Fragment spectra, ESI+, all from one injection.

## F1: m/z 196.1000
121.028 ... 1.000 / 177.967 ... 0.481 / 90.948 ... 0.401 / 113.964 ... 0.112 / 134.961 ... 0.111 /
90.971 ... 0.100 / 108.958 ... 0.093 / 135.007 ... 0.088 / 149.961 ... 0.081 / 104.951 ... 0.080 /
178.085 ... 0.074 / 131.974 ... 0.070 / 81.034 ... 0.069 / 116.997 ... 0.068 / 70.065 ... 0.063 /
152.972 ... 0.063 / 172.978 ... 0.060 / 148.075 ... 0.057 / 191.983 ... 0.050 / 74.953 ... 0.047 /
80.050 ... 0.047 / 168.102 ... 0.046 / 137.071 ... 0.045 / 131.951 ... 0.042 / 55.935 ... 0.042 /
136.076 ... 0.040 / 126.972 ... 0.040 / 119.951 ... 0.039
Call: No formula scored well. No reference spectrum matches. It comes off at 749 s.

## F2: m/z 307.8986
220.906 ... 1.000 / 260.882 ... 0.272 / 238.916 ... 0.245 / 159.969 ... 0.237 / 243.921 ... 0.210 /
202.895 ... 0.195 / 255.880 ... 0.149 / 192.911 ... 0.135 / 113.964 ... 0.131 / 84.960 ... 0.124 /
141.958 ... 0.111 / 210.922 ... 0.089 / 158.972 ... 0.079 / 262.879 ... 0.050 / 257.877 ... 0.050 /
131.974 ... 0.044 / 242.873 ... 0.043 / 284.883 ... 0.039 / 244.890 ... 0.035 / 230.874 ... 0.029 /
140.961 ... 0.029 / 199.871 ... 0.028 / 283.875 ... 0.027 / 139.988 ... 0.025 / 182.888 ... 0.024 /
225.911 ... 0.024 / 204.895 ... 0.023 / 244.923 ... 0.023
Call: Reads as inorganic or metal-containing ion. It comes off at 715 s.

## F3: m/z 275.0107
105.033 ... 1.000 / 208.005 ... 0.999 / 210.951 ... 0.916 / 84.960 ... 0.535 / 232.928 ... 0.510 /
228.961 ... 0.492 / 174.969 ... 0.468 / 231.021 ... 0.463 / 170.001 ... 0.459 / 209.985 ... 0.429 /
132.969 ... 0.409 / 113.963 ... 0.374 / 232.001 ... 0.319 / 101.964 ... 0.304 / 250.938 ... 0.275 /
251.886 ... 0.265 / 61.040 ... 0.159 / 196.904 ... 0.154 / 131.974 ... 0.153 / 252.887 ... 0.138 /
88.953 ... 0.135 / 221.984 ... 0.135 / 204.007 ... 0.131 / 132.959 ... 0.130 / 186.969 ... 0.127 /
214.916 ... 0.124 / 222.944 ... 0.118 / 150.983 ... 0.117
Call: Reads as inorganic or metal-containing ion. It comes off at 724 s.

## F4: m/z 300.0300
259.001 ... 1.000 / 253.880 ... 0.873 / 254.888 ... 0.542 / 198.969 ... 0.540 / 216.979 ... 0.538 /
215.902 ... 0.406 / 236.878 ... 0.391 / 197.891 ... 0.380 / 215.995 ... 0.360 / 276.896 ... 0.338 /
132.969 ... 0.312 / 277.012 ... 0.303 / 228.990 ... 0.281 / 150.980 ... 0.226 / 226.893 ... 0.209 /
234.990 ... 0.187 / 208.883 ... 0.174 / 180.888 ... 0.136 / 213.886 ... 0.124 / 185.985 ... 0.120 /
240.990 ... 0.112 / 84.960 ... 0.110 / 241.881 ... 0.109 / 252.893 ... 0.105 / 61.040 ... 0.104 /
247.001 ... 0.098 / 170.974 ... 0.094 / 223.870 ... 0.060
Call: Reads as inorganic or metal-containing ion. It comes off at 736 s.

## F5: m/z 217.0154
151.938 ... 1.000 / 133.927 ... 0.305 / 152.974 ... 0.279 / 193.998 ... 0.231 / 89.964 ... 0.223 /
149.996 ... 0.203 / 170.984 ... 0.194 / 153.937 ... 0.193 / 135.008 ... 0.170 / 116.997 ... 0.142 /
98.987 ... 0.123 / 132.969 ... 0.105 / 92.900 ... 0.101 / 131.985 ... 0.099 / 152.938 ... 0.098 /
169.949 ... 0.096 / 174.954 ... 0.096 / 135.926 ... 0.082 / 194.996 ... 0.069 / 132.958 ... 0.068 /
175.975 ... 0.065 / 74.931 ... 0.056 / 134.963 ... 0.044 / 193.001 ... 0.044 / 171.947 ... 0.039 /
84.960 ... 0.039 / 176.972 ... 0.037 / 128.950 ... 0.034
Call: Reads as inorganic or metal-containing ion. It comes off at 719 s.

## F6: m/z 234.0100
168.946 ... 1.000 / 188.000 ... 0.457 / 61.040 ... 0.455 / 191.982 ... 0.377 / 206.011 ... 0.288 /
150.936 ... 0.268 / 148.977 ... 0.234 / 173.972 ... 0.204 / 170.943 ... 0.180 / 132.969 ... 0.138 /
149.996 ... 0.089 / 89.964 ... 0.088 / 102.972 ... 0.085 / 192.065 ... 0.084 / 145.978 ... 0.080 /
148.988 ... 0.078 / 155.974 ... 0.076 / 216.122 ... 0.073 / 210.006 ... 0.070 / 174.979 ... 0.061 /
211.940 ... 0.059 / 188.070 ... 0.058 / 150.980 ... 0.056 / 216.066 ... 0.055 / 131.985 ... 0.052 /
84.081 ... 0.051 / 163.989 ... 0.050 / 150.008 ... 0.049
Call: Reads as inorganic or metal-containing ion. It comes off at 747 s.

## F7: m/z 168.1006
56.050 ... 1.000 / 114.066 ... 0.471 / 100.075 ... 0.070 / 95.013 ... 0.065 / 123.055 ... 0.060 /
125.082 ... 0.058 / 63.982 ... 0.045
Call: Fragments with one fitting formula: 125.082 C5H9N4+, 114.066 C4H8N3O+, 100.075 C5H10NO+, 95.013 C5H3O2+, 56.050 C3H6N+. No formula scored well. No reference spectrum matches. It comes off at 694 s.

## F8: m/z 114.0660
114.066 ... 1.000 = C4H8N3O+ precursor / 86.071 ... 0.104 = C3H8N3+ loss of CO / 59.061 ... 0.101 = C2H7N2+ loss of C2HNO / 73.076 ... 0.089 / 104.082 ... 0.033 /
56.050 ... 0.025 = C3H6N+ loss of CH2N2O / 72.081 ... 0.019 / 72.045 ... 0.018 = C3H6NO+ loss of CH2N2 / 70.065 ... 0.013 / 74.097 ... 0.012 /
60.045 ... 0.011 = C2H6NO+ loss of C2H2N2 / 74.060 ... 0.010 = C3H8NO+ loss of CN2 / 96.081 ... 0.008 / 55.018 ... 0.008 = C3H3O+ loss of CH5N3 / 71.061 ... 0.006 = C3H7N2+ loss of HNCO
Call: Ion formula probably C4H8N3O+. It comes off at 705 s.

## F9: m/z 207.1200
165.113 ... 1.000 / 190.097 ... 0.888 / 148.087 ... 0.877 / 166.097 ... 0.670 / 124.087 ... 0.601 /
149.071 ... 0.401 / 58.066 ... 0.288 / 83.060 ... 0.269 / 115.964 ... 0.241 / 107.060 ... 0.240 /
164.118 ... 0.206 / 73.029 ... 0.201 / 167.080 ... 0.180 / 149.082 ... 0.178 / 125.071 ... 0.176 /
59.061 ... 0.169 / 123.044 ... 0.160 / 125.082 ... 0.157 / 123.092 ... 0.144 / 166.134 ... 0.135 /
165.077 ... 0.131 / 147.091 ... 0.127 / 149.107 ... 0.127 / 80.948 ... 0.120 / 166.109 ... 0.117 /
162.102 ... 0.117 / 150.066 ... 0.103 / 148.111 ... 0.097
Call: Fragments with one fitting formula: 125.082 C5H9N4+, 125.071 C6H9N2O+, 124.087 C6H10N3+, 123.092 C7H11N2+, 83.060 C4H7N2+. No formula scored well. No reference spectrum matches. It comes off at 705 s.

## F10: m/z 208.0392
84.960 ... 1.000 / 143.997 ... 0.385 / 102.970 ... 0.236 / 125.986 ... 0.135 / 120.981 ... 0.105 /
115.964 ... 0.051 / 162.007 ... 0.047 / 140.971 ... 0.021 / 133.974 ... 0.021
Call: Reads as calcium adduct ion (CaC7H10N3O2+). It comes off at 720 s.

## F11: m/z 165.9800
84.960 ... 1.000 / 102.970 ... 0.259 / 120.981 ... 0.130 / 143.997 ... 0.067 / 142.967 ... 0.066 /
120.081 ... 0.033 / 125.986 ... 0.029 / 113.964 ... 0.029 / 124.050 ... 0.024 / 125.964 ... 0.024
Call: Reads as inorganic or metal-containing ion. It comes off at 725 s.

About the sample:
Species: Homo sapiens
Instrument: Q Exactive
Preparation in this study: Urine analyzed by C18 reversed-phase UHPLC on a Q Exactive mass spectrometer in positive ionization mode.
Method: C18 RP-UHPLC positive mode, Q Exactive
Material: urine
Clinical group: type 1 diabetes
Dataset: SEED Grants - - Urine
Tags: GNPS, Urine, SEED Grants, Metabolomics
